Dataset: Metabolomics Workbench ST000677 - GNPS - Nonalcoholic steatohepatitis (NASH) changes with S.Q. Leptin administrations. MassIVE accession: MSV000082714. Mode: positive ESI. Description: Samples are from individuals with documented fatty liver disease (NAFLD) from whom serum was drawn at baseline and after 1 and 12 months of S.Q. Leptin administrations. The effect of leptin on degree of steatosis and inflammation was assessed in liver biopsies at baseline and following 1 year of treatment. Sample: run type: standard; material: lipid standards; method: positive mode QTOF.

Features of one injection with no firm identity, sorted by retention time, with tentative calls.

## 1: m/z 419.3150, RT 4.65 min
[57.0719, 47]
[71.0868, 118]
[85.1024, 83]
[127.1479, 133] (C9H19+)
[149.0227, 615] (C8H5O3+)
[167.0331, 39] (C8H7O4+)
[275.1641, 147] (C17H23O3+)
[293.1752, 125] (C17H25O4+)
[419.3145, 999] (C26H43O4+ (precursor))
-> Likely Diisononyl phthalate, CC(C)CCCCCCOC(=O)c1ccccc1C(=O)OCCCCCCC(C)C or a close isomer (C26H42O4, [M+H]+). Likely class: Benzene and substituted derivatives.
Structure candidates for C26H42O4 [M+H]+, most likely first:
Diisononyl phthalate, CC(C)CCCCCCOC(=O)c1ccccc1C(=O)OCCCCCCC(C)C, p=0.76
Bis(3,5,5-trimethylhexyl) phthalate, CC(CCOC(=O)c1ccccc1C(=O)OCCC(C)CC(C)(C)C)CC(C)(C)C, p=0.08
not listed, p=0.16

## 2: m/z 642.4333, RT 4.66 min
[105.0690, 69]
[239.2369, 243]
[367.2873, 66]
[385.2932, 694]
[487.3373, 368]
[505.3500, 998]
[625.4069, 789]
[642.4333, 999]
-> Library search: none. No confident formula. Losses from the precursor: NH3 to 625.4069. Small ions: 105.0690 C8H9+.

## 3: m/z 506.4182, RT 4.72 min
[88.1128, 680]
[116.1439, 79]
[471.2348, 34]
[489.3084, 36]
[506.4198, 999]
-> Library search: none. Formula candidates: C31H56NO4+, score 0.19. Small ions: 116.1439 C7H18N+, 88.1128 C5H14N+.

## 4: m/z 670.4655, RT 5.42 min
[119.0859, 164] (C9H11+)
[413.3249, 43] (C24H45O5+)
[519.3688, 40] (C31H51O6+)
[533.3827, 83] (C32H53O6+)
[653.4409, 999] (C40H61O7+)
[670.4672, 576] (C40H64NO7+ (precursor))
-> C40H64NO7+; most likely C40H60O7 as [M+NH4]+. No structure assigned.
Structure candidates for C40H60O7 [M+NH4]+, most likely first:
CCCCCCCCCCCCCCCCCC(=O)OCC(O)C1OC(c2ccc(C)cc2)OC2COC(c3ccc(C)cc3)OC21, p=0.30
CCCCCCCCCCCCCCCCCC(=O)OCC(O)C1OC(c2ccc(C)c(C)c2)OC2COC(c3ccccc3)OC21 (in silico), p=0.03
CCCCCCCCCCCCCCCC(=O)OCC(O)C1OC(c2ccc(CC)cc2)OC2COC(c3ccc(CC)cc3)OC21 (in silico), p=0.03
not listed, p=0.64

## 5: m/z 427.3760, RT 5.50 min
[105.0291, 77]
[121.1031, 88]
[139.1118, 223] (C9H15O+)
[157.1148, 38]
[185.1175, 947] (C10H17O3+)
[203.1268, 124] (C10H19O4+)
[262.9834, 45]
[297.2471, 117]
[315.2548, 112]
[383.1852, 58]
[409.3847, 70]
[410.3776, 79]
[427.3802, 999] (C26H51O4+ (precursor))
-> C26H51O4+; most likely C26H50O4 as [M+H]+. No structure assigned. Likely class: Fatty Acyls. This scan alone may not settle the call.
Structure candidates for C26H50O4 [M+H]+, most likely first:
Dioctyl sebacate, CCCCCCCCOC(=O)CCCCCCCCC(=O)OCCCCCCCC, p=0.18
bis (2ethylhexyl) sebacate, CCCCC(CC)COC(=O)CCCCCCCCC(=O)OCC(CC)CCCC, p=0.10
bis(6-methylheptyl) decanedioate, CC(C)CCCCCOC(=O)CCCCCCCCC(=O)OCCCCCC(C)C, p=0.06
bis(2-ethylhexyl) 2,5-diethylhexanedioate, CCCCC(CC)COC(=O)C(CC)CCC(CC)C(=O)OCC(CC)CCCC, p=0.04
not listed, p=0.62

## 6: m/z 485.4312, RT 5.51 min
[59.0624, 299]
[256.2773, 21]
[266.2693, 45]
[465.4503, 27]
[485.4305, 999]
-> Composition C28H57N2O4+; not identified further. This ion alone may not settle the call.

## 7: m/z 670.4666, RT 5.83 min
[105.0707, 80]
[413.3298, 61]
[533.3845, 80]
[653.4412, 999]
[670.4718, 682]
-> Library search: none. Formula candidates: C40H64NO7+, score 0.72. Assuming C40H64NO7+: peaks explained: 653.4412 C40H61O7+, 533.3845 C32H53O6+, 105.0707 C8H9+. Losses from the precursor: NH3 to 653.4412.

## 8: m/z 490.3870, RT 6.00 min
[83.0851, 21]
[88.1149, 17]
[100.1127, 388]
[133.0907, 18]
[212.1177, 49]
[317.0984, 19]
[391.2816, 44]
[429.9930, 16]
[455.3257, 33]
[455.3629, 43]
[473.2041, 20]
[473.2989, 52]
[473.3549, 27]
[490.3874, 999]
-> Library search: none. No confident formula. Small ions: 100.1127 C6H14N+, 83.0851 C6H11+.

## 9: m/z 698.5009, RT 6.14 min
[119.0854, 154] (C9H11+)
[547.3981, 43] (C33H55O6+)
[681.4715, 999] (C42H65O7+)
[698.4973, 572] (C42H68NO7+ (precursor))
-> Ion formula probably C42H68NO7+.
Structure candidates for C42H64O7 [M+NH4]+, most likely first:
CCCCCCCCCCCCCCCCCC(=O)OCC(O)C1OC(c2ccc(C)c(C)c2)OC2COC(c3ccc(C)c(C)c3)OC21, p=0.14
not listed, p=0.86

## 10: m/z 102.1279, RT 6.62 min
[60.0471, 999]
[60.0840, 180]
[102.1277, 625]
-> Ion formula probably C6H16N+.

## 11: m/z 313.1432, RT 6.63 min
[91.0549, 642] (C7H7+)
[149.0229, 999] (C8H5O3+)
[205.0856, 292] (C12H13O3+)
[239.0699, 50] (C15H11O3+)
[313.1432, 591] (C19H21O4+ (precursor))
-> Likely Benzyl butyl phthalate, CCCCOC(=O)c1ccccc1C(=O)OCc1ccccc1 or a close isomer (C19H20O4, [M+H]+). Likely class: Benzene and substituted derivatives.
Structure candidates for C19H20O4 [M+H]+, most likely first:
Benzyl butyl phthalate, CCCCOC(=O)c1ccccc1C(=O)OCc1ccccc1, p=0.45
not listed, p=0.55

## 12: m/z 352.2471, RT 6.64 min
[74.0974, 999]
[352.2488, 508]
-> Composition C20H34NO4+; not identified further. This scan alone may not settle the call.

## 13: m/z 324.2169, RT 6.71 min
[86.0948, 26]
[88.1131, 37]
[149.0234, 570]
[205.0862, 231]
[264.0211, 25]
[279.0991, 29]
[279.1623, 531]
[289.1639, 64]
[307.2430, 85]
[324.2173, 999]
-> Ion formula probably C18H30NO4+. The call may need more than this one scan.

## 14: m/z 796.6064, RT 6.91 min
[607.5649, 999] (C39H75O4+)
[779.5792, 102] (C42H84O10P+)
[796.6055, 159] (C42H87NO10P+ (precursor))
-> C42H87NO10P+; most likely C42H83O10P as [M+NH4]+. No structure assigned. Likely class: Glycerophospholipids.

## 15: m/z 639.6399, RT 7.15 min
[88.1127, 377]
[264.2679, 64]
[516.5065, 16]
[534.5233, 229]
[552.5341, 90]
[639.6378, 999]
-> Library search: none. Formula candidates: C40H83N2O3+, score 0.32. Small ions: 88.1127 C5H14N+.

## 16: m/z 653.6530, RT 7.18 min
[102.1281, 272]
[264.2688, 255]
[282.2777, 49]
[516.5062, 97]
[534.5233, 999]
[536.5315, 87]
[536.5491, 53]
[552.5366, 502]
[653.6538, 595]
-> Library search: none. Formula candidates: C41H85N2O3+, score 0.09. Small ions: 102.1281 C6H16N+.

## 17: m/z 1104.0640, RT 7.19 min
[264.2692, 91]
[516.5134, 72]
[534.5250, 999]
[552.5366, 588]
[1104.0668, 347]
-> Ion formula probably C70H139N2O6+. Some main peaks are unassigned, so the spectrum may be mixed.

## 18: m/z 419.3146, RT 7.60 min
[57.0748, 42]
[71.0893, 154]
[127.1515, 254]
[141.1054, 100]
[149.0232, 902] (C8H5O3+)
[275.1588, 47]
[298.9273, 146]
[384.2379, 110]
[419.3147, 999] (C26H43O4+ (precursor))
-> Ion formula probably C26H43O4+. This ion alone may not settle the call.

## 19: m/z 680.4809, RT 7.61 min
[439.2027, 60] (C26H32O4P+)
[495.2647, 189] (C30H40O4P+)
[551.3279, 272] (C34H48O4P+)
[607.3904, 437] (C38H56O4P+)
[663.4525, 999] (C42H64O4P+)
[680.4792, 141] (C42H67NO4P+ (precursor))
-> Likely Tris(2,4-di-tert-butylphenyl)phosphate, CC(C)(C)c1ccc(OP(=O)(Oc2ccc(C(C)(C)C)cc2C(C)(C)C)Oc2ccc(C(C)(C)C)cc2C(C)(C)C)c(C(C)(C)C)c1 (C42H63O4P, [M+NH4]+). Likely class: Organic phosphoric acids and derivatives.
Structure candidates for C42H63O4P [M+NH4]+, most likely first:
Tris(2,4-di-tert-butylphenyl)phosphate, CC(C)(C)c1ccc(OP(=O)(Oc2ccc(C(C)(C)C)cc2C(C)(C)C)Oc2ccc(C(C)(C)C)cc2C(C)(C)C)c(C(C)(C)C)c1, p=0.73
tris(3,5-ditert-butylphenyl) phosphate, CC(C)(C)c1cc(OP(=O)(Oc2cc(C(C)(C)C)cc(C(C)(C)C)c2)Oc2cc(C(C)(C)C)cc(C(C)(C)C)c2)cc(C(C)(C)C)c1, p=0.04
not listed, p=0.23

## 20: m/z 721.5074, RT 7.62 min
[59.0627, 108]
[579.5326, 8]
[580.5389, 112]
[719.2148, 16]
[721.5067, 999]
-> Ion formula probably C44H70N2O4P+. This ion alone may not settle the call.

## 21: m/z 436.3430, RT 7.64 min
[71.0880, 66]
[113.1332, 45] (C8H17+)
[149.0222, 381] (C8H5O3+)
[217.0528, 63]
[261.0442, 103]
[331.8731, 26]
[377.1258, 357]
[391.2852, 580] (C24H39O4+)
[419.3289, 168]
[436.3413, 999] (C26H46NO4+ (precursor))
-> C26H46NO4+; most likely C26H42O4 as [M+NH4]+. No structure assigned. Likely class: Benzene and substituted derivatives.

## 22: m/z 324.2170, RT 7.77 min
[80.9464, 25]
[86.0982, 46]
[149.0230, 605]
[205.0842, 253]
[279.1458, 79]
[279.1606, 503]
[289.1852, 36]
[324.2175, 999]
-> Ion formula probably C18H30NO4+. The call may need more than this one scan.

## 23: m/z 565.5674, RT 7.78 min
[281.2939, 99] (C18H37N2+)
[281.3175, 10]
[282.2799, 180] (C18H36NO+)
[299.3024, 52]
[309.3188, 29]
[309.3387, 50]
[310.3084, 187] (C20H40NO+)
[327.3314, 68]
[327.3574, 16]
[565.5671, 999] (C36H73N2O2+ (precursor))
-> Likely N-[2-(hexadecanoylamino)ethyl]octadecanamide, CCCCCCCCCCCCCCCCCC(=O)NCCNC(=O)CCCCCCCCCCCCCCC or a close isomer (C36H72N2O2, [M+H]+).
Structure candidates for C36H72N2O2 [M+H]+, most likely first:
N-[2-(hexadecanoylamino)ethyl]octadecanamide, CCCCCCCCCCCCCCCCCC(=O)NCCNC(=O)CCCCCCCCCCCCCCC, p=0.72
not listed, p=0.28

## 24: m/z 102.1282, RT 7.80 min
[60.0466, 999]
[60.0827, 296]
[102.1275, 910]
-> Ion formula probably C6H16N+.

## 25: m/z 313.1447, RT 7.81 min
[91.0550, 673] (C7H7+)
[149.0230, 999] (C8H5O3+)
[205.0856, 390] (C12H13O3+)
[239.0712, 75] (C15H11O3+)
[245.2206, 42]
[296.1927, 65]
[313.1492, 469]
-> Likely Benzyl butyl phthalate, CCCCOC(=O)c1ccccc1C(=O)OCc1ccccc1 or a close isomer (C19H20O4, [M+H]+). Likely class: Benzene and substituted derivatives.
Structure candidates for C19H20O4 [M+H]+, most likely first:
Benzyl butyl phthalate, CCCCOC(=O)c1ccccc1C(=O)OCc1ccccc1, p=0.45
not listed, p=0.55

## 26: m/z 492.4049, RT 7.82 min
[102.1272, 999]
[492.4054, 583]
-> Ion formula probably C30H54NO4+.

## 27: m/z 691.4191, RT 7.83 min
[301.1411, 302] (C16H22NaO4+)
[413.2671, 999]
[691.4181, 327] (C40H60NaO8+ (precursor))
-> Ion formula probably C40H60NaO8+. This scan alone may not settle the call.

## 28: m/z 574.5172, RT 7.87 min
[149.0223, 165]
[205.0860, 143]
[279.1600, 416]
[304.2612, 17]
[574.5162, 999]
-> Composition C35H69NNaO3+; not identified further. This ion alone may not settle the call.

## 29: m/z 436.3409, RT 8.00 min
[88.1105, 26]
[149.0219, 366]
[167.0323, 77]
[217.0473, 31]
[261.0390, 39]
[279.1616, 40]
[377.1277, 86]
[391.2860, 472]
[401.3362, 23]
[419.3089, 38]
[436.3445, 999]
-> Ion formula probably C26H46NO4+. This scan alone may not settle the call.
